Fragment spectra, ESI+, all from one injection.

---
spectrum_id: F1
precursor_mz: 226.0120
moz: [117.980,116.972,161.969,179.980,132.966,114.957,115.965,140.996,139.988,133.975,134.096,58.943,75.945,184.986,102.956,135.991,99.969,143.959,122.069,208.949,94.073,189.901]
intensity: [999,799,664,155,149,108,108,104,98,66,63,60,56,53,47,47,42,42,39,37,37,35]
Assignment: Likely inorganic or metal-containing ion. Confidence 0.80. Retention time: 292 s.

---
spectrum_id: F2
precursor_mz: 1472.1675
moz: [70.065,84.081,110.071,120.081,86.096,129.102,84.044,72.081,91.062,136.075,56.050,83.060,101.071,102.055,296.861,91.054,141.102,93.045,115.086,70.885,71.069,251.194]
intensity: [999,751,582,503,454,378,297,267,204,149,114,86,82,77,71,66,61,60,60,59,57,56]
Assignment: By mass alone: 110.071 C5H8N3+, 84.081 C5H10N+, 70.065 C4H8N+. Commonly read as 110.071 (histidine immonium), 84.081 (lysine or pipecolate immonium), 70.065 (proline immonium), though other structures fit. Retention time: 293 s.

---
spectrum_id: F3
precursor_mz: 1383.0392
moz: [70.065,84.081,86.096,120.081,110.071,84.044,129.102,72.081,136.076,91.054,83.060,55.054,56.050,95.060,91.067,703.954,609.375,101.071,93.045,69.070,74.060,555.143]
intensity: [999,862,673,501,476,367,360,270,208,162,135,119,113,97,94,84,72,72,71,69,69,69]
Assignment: By mass alone: 86.096 C5H12N+, 84.081 C5H10N+, 70.065 C4H8N+. Commonly read as 86.096 (leucine or isoleucine immonium), 84.081 (lysine or pipecolate immonium), 70.065 (proline immonium), though other structures fit. Retention time: 294 s.

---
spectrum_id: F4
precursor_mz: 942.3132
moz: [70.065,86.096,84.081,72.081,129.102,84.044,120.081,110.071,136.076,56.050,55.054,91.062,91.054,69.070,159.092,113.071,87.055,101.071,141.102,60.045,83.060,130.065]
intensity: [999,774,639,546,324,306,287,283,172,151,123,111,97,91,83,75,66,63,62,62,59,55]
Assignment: By mass alone: 86.096 C5H12N+, 84.081 C5H10N+, 70.065 C4H8N+. Commonly read as 86.096 (leucine or isoleucine immonium), 84.081 (lysine or pipecolate immonium), 70.065 (proline immonium), though other structures fit. Retention time: 295 s.

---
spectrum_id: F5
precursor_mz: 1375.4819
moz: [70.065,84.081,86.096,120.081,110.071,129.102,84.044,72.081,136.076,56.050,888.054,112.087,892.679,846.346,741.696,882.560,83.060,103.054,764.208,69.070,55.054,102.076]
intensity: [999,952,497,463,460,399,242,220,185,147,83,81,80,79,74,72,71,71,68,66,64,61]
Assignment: By mass alone: 86.096 C5H12N+, 84.081 C5H10N+, 70.065 C4H8N+. Commonly read as 86.096 (leucine or isoleucine immonium), 84.081 (lysine or pipecolate immonium), 70.065 (proline immonium), though other structures fit. Retention time: 295 s.

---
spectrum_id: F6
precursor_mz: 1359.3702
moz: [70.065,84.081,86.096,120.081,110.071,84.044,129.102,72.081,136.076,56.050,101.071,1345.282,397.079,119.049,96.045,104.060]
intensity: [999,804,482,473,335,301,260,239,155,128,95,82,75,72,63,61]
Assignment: By mass alone: 86.096 C5H12N+, 84.081 C5H10N+, 70.065 C4H8N+. Commonly read as 86.096 (leucine or isoleucine immonium), 84.081 (lysine or pipecolate immonium), 70.065 (proline immonium), though other structures fit. Retention time: 295 s.

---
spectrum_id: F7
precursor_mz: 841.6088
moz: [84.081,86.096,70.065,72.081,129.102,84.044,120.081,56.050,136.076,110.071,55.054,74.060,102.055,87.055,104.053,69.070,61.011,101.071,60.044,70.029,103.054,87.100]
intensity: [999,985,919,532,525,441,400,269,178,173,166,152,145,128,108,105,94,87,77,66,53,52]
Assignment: By mass alone: 86.096 C5H12N+, 84.081 C5H10N+, 70.065 C4H8N+. Commonly read as 86.096 (leucine or isoleucine immonium), 84.081 (lysine or pipecolate immonium), 70.065 (proline immonium), though other structures fit. Retention time: 296 s.

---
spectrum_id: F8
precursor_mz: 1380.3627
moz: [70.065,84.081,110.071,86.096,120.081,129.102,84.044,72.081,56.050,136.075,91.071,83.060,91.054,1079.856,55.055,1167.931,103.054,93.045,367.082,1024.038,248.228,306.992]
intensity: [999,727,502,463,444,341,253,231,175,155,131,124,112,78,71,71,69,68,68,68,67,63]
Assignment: By mass alone: 110.071 C5H8N3+, 84.081 C5H10N+, 70.065 C4H8N+. Commonly read as 110.071 (histidine immonium), 84.081 (lysine or pipecolate immonium), 70.065 (proline immonium), though other structures fit. Retention time: 297 s.

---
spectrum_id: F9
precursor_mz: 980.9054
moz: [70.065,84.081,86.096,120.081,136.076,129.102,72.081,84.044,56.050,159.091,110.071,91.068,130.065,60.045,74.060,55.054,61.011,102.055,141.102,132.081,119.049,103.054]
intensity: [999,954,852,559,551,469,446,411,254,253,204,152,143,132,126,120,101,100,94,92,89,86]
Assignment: By mass alone: 86.096 C5H12N+, 84.081 C5H10N+, 70.065 C4H8N+. Commonly read as 86.096 (leucine or isoleucine immonium), 84.081 (lysine or pipecolate immonium), 70.065 (proline immonium), though other structures fit. Retention time: 297 s.

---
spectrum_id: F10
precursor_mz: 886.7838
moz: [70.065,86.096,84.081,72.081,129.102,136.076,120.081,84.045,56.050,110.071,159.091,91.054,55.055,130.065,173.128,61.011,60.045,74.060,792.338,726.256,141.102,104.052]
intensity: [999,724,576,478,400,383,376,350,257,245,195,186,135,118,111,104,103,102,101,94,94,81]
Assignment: By mass alone: 86.096 C5H12N+, 84.081 C5H10N+, 70.065 C4H8N+. Commonly read as 86.096 (leucine or isoleucine immonium), 84.081 (lysine or pipecolate immonium), 70.065 (proline immonium), though other structures fit. Retention time: 298 s.

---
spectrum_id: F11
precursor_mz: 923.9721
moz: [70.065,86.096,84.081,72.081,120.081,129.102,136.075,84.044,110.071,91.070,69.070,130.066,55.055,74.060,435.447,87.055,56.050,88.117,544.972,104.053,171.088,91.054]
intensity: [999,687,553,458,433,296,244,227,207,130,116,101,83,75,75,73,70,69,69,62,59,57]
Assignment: By mass alone: 86.096 C5H12N+, 84.081 C5H10N+, 70.065 C4H8N+. Commonly read as 86.096 (leucine or isoleucine immonium), 84.081 (lysine or pipecolate immonium), 70.065 (proline immonium), though other structures fit. Retention time: 301 s.

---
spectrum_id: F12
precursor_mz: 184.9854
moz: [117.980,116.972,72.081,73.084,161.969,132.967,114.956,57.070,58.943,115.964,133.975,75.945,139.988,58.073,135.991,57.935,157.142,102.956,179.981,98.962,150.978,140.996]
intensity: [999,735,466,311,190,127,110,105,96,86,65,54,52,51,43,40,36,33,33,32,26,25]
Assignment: Likely inorganic or metal-containing ion. Confidence 0.80. Retention time: 301 s.

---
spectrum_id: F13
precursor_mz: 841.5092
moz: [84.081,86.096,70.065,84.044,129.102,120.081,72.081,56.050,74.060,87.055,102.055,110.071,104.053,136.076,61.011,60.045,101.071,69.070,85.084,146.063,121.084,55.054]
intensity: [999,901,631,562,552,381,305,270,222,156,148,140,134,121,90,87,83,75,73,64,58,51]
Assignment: By mass alone: 86.096 C5H12N+, 84.081 C5H10N+, 70.065 C4H8N+. Commonly read as 86.096 (leucine or isoleucine immonium), 84.081 (lysine or pipecolate immonium), 70.065 (proline immonium), though other structures fit. Retention time: 302 s.

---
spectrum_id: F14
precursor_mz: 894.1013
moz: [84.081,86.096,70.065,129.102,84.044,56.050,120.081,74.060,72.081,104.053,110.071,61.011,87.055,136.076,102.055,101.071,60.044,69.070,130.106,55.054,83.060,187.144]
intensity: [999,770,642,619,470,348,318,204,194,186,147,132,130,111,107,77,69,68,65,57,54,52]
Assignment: By mass alone: 86.096 C5H12N+, 84.081 C5H10N+, 70.065 C4H8N+. Commonly read as 86.096 (leucine or isoleucine immonium), 84.081 (lysine or pipecolate immonium), 70.065 (proline immonium), though other structures fit. Retention time: 303 s.

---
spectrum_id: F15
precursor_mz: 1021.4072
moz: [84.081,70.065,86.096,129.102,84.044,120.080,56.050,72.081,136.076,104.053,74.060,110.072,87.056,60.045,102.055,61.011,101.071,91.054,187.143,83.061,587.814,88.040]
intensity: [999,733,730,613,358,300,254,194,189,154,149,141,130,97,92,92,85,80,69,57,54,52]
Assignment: By mass alone: 86.096 C5H12N+, 84.081 C5H10N+, 70.065 C4H8N+. Commonly read as 86.096 (leucine or isoleucine immonium), 84.081 (lysine or pipecolate immonium), 70.065 (proline immonium), though other structures fit. Retention time: 305 s.

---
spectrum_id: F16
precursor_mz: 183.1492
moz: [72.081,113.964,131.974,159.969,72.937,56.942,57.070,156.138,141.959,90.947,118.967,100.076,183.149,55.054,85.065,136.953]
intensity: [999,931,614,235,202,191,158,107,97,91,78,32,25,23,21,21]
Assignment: Losses from the precursor: HCN to 156.138. C10H19N2O+; most likely C10H18N2O as [M+H]+. No structure assigned. Some main peaks are unassigned, so the spectrum may be mixed. Retention time: 305 s.

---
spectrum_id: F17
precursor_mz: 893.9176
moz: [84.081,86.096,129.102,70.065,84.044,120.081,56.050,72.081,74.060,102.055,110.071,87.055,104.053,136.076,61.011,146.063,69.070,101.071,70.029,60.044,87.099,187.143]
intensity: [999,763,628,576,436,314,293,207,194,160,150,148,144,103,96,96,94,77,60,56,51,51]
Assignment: By mass alone: 129.102 C6H13N2O+, 86.096 C5H12N+, 84.081 C5H10N+. Commonly read as 86.096 (leucine or isoleucine immonium), 84.081 (lysine or pipecolate immonium), though other structures fit. Retention time: 305 s.

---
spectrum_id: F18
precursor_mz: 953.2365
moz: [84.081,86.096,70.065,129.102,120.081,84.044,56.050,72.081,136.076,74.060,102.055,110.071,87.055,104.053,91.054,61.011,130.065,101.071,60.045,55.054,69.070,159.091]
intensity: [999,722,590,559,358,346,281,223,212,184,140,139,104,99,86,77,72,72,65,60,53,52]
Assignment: By mass alone: 86.096 C5H12N+, 84.081 C5H10N+, 70.065 C4H8N+. Commonly read as 86.096 (leucine or isoleucine immonium), 84.081 (lysine or pipecolate immonium), 70.065 (proline immonium), though other structures fit. Retention time: 307 s.

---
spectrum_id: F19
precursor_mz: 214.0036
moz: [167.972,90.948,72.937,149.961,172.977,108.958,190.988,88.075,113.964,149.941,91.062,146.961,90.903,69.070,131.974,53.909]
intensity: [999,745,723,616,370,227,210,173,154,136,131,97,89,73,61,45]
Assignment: Likely inorganic or metal-containing ion. Confidence 0.80. Retention time: 307 s.

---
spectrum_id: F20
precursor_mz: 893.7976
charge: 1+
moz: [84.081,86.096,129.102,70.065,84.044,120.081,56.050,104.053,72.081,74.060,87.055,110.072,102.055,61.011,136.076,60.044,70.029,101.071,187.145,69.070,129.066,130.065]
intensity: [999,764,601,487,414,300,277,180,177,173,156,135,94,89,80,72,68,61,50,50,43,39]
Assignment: By mass alone: 129.102 C6H13N2O+, 86.096 C5H12N+, 84.081 C5H10N+. Commonly read as 86.096 (leucine or isoleucine immonium), 84.081 (lysine or pipecolate immonium), though other structures fit. Retention time: 307 s.

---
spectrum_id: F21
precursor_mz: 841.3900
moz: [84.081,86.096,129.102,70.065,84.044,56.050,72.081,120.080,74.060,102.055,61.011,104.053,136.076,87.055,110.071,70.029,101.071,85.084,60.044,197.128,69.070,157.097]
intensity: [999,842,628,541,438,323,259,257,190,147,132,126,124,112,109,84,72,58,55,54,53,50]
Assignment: By mass alone: 129.102 C6H13N2O+, 86.096 C5H12N+, 84.081 C5H10N+. Commonly read as 86.096 (leucine or isoleucine immonium), 84.081 (lysine or pipecolate immonium), though other structures fit. Retention time: 308 s.

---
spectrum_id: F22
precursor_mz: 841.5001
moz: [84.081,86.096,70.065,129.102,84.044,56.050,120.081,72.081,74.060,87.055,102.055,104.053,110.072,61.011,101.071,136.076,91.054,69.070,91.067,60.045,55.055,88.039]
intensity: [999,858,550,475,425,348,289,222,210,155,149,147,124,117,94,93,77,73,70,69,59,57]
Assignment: By mass alone: 86.096 C5H12N+, 84.081 C5H10N+, 70.065 C4H8N+. Commonly read as 86.096 (leucine or isoleucine immonium), 84.081 (lysine or pipecolate immonium), 70.065 (proline immonium), though other structures fit. Retention time: 309 s.

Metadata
Species: Mus musculus
Acquired on: Q Exactive
Sample: material: gallbladder; extract: 70% methanol
Data set: BAAT knockout mouse metabolome
